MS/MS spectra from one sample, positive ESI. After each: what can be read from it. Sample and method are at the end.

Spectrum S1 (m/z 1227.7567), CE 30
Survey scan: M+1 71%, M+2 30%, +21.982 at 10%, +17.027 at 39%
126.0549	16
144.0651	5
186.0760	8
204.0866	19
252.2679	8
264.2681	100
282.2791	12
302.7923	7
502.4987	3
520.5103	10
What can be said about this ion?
The ion is C60H111N2O23+. RT = 9.8 min

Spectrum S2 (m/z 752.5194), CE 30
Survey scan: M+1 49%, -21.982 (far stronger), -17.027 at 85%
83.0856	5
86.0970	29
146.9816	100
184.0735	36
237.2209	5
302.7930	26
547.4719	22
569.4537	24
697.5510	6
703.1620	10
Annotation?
C40H76NNaO8P+; most likely C40H76NO8P as [M+Na]+. No structure assigned. Likely class: Glycerophospholipids. Confidence 0.84. RT = 9.8 min.
Peak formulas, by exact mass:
  m/z 237.2209 C16H29O+
  m/z 146.9816 C2H5NaO4P+
  m/z 86.0970 C5H12N+
  m/z 83.0856 C6H11+

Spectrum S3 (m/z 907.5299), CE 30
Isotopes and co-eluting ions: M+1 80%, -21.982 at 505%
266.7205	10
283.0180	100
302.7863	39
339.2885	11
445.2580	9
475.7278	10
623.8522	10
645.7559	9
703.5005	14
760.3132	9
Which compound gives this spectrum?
The ion is C47H81NaO13P+. This ion alone may not settle the call. RT = 9.8 min

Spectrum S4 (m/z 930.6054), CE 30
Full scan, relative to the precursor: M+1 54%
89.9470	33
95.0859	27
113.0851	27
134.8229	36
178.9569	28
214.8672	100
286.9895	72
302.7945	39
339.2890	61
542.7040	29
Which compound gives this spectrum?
Best ion formula, uncertain: C49H89NO13P+. Some main peaks are unassigned, so the spectrum may be mixed. RT = 9.8 min

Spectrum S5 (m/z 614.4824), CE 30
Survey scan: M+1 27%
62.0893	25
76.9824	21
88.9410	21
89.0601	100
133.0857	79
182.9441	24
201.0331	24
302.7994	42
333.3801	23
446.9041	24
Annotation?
Best ion formula, uncertain: C31H68NO10+. RT = 9.8 min

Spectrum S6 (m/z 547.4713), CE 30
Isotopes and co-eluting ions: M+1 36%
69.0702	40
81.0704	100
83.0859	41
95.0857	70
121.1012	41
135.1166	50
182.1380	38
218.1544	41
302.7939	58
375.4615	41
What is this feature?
Best ion formula, uncertain: C35H63O4+. RT = 9.8 min.
Peak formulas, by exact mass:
  m/z 135.1166 C10H15+
  m/z 121.1012 C9H13+
  m/z 95.0857 C7H11+
  m/z 83.0859 C6H11+
  m/z 81.0704 C6H9+
  m/z 69.0702 C5H9+

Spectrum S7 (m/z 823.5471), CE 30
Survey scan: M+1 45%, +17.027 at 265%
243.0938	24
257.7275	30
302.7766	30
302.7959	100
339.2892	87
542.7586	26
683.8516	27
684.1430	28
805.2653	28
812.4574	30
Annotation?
Best ion formula, uncertain: C46H80O10P+. This ion alone may not settle the call. Some main peaks are unassigned, so the spectrum may be mixed. RT = 9.8 min

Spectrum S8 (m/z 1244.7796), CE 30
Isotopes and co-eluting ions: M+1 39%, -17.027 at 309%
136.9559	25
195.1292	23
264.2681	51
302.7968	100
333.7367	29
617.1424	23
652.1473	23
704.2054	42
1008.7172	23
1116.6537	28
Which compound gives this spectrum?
The ion is C60H114N3O23+. This ion alone may not settle the call. Some main peaks are unassigned, so the spectrum may be mixed. RT = 9.8 min

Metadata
MS platform: Thermo Q Exactive HF-X Orbitrap
Preparation in this study: Cells treated 24 h, MTBE/methanol lipid extraction with SPLASH LIPIDOMIX internal standard; reversed phase C30 LC, Q Exactive HF-X, polarity switching, MS 200-1400 m/z.
Sample metadata: method: data-dependent MS2, positive mode; run type: pooled QC; chromatography: Reversed phase; Thermo Accucore C30 (150 x 2.1mm,2.6um); material: Hep3B Cells
Title: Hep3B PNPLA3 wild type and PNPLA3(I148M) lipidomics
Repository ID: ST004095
